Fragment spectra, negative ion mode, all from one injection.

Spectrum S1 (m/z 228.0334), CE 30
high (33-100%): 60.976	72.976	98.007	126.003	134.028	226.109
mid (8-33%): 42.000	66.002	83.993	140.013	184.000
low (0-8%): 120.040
Fragment formulas: 126.003 C5H4NOS-, 98.007 C4H4NS-, 83.993 C3H2NS-, 72.976 C2HOS-, 60.976 CHOS-, 42.000 CNO-. Ion C9H10NO4S-, likely [M-H]- of C9H11NO4S; structure open. Confidence 0.86. The spectrum may be mixed. Retention 1.6 min.

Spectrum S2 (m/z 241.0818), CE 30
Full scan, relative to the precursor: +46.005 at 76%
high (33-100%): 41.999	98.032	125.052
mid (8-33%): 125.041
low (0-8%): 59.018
Ion C10H13N2O5-, likely [M-H]- of C10H14N2O5; structure open. This scan alone may not settle the call. Confidence 0.93. Retention 1.6 min.
Possible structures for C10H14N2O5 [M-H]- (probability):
Thymidine, Cc1cn(C2CC(O)C(CO)O2)c(=O)[nH]c1=O, p=0.23
Cc1cn(CC2OCC(CO)O2)c(=O)[nH]c1=O, p=0.06
CC1(C2CC(O)C(CO)O2)C=NC(=O)NC1=O, p=0.06
Cc1cn(CC2COC(CO)O2)c(=O)[nH]c1=O, p=0.05
other, p=0.60

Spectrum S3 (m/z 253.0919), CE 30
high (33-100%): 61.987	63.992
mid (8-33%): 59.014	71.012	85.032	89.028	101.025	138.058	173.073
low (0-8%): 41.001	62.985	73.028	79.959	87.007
Low-mass fragments fit 73.028 C3H5O2-, 59.014 C2H3O2-. Formula: undetermined. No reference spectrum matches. Retention 1.6 min.

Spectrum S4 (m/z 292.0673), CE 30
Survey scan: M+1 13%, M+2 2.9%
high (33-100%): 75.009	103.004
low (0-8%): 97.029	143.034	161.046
Low-mass fragments fit 103.004 C3H3O4-, 75.009 C2H3O3-. Formula candidates: C10H14NO9-, score 0.72. Top candidate: [M-H]- of C10H15NO9. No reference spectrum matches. Retention 1.6 min.

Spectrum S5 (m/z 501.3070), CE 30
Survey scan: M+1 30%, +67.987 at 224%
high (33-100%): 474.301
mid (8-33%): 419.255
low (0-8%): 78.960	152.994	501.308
Formula candidates: C27H41N4O5-, score 0.16. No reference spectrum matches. Retention 1.6 min.

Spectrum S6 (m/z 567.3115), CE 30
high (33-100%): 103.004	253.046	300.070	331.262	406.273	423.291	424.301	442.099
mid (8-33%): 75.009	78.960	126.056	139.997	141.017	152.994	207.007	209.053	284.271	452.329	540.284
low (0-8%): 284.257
Low-mass fragments fit 103.004 C3H3O4-, 75.009 C2H3O3-. Formula: undetermined. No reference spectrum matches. Retention 1.6 min.

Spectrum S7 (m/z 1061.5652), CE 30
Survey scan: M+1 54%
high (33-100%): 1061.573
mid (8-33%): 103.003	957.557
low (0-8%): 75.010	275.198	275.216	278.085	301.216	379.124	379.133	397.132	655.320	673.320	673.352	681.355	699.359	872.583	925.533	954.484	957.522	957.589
Low-mass fragments fit 103.003 C3H3O4-, 75.010 C2H3O3-. Formula: undetermined. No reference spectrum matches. Retention 1.6 min.

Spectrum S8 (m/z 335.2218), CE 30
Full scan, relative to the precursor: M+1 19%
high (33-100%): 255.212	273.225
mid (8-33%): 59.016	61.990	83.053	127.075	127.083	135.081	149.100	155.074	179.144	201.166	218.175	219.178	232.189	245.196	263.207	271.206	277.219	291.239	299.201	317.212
Mass differences fit H2O to 317.212, 2 H2O to 299.201, CH2O2 + H2O to 271.206. Composition C20H31O4-; not identified further. This scan alone may not settle the call. Some main peaks are unassigned, so the spectrum may be mixed. Retention 1.6 min.

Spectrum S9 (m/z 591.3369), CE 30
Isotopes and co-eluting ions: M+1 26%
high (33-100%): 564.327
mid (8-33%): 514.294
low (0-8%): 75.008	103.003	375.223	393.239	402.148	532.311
Mass differences fit HCN to 564.327. Low-mass fragments fit 103.003 C3H3O4-. Formula: undetermined. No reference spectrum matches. Retention 1.6 min.

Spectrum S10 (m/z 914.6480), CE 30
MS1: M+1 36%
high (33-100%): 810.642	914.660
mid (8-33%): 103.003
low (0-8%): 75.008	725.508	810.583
Best ion formula, uncertain: C50H93NO11P-. This ion alone may not settle the call. Confidence 0.71. Retention 1.6 min.

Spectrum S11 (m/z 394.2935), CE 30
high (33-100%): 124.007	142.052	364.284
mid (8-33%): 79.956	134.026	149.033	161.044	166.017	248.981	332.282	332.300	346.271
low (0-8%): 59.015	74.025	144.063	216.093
Mass differences fit CH2O to 364.284. Best ion formula, uncertain: C23H40NO4-. This scan alone may not settle the call. The spectrum may be mixed. Retention 1.6 min.

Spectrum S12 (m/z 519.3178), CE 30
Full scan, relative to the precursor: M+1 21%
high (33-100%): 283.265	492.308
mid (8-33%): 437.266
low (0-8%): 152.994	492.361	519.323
Mass differences fit HCN to 492.308. Formula candidates: C25H48N2O7P-, score 0.22; C27H43N4O6-, score 0.18. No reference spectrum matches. Retention 1.6 min.

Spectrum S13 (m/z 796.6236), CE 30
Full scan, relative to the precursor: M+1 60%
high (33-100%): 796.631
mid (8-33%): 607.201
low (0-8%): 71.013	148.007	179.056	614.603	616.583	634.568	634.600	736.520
Mass differences fit C6H10O5 to 634.568. Composition C46H86NO9-; not identified further. Likely class: Sphingolipids. This scan alone may not settle the call. Confidence 0.96. Retention 1.6 min.

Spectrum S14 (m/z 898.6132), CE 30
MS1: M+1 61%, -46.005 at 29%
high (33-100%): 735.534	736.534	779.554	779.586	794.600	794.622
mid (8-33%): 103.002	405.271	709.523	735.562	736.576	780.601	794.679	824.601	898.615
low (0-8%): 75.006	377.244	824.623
Best ion formula, uncertain: C49H89NO11P-. This ion alone may not settle the call. Retention 1.6 min.

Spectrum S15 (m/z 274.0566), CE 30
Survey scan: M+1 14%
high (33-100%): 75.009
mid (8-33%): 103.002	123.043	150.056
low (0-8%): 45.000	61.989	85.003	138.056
Low-mass fragments fit 103.002 C3H3O4-, 75.009 C2H3O3-. Formula: undetermined. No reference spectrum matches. Retention 1.6 min.

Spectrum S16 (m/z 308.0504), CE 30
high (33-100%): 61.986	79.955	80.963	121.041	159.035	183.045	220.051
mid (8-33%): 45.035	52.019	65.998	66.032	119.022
Low-mass fragments fit 52.019 C3H2N-, 45.035 C2H5O-. Formula: undetermined. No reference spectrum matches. The spectrum may be mixed. Retention 1.6 min.

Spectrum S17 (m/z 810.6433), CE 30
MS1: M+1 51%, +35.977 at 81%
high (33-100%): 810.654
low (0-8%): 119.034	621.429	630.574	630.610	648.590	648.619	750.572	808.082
Mass differences fit C6H10O5 to 648.590. Main product ions: 648.590 C41H78NO4-, 119.034 C4H7O4-. Likely the lipid HexCer 41:2;O3 (C47H89NO9, [M-H]-). Confidence 0.74. Retention 1.6 min.

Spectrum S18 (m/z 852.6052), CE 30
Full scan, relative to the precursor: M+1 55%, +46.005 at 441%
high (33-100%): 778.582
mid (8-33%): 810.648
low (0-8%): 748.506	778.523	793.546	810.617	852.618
Best ion formula, uncertain: C48H87NO9P-. This scan alone may not settle the call. Retention 1.6 min.

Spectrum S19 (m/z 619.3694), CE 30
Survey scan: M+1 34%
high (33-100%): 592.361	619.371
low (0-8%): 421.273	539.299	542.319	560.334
Mass differences fit HCN to 592.361. Formula candidates: C32H51N4O8-, score 0.09. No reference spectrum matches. Retention 1.6 min.

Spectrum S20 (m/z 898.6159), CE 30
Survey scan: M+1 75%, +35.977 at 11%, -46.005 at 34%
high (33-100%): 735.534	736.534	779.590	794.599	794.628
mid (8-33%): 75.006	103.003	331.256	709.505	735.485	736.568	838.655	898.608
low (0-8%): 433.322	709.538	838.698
Mass differences fit C6H10O5 to 736.568. Best ion formula, uncertain: C49H89NO11P-. This ion alone may not settle the call. Confidence 0.59. Retention 1.6 min.

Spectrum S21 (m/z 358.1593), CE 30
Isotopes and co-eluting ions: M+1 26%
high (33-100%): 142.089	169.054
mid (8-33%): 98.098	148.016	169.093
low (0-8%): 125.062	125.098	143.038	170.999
Low-mass fragments fit 125.062 C7H9O2-, 98.098 C6H12N-. Formula: undetermined. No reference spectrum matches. Retention 1.6 min.

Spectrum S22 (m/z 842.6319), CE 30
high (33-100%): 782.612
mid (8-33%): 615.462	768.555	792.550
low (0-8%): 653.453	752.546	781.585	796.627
Mass differences fit C2H4O2 to 782.612. Best ion formula, uncertain: C47H88NO11-. Confidence 0.72. The spectrum may be mixed. Retention 1.6 min.

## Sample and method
MS platform: ABI Sciex 6600 TripleTOF
Study design: Two symbiotic corals, the stony coral Galaxea fascicularis and the soft coral Clavularia inflata, were exposed to acute heat stress (33 °C for 72 h) or kept at 27 °C. Whole holobiont metabolomes were compared to identify lineage-specific thermal responses.
Sample: run type: pooled QC; method: HILIC, negative mode; chromatography: HILIC; ACQUITY UPLC BEH Amide (100 x 2.1mm,1.7um); sample source: holobiont; material: Holobiont
Project: Lineage-Specific Thermal Tolerance Mechanisms in Stony and Soft Corals: Insights from Photophysiology and Metabolomics
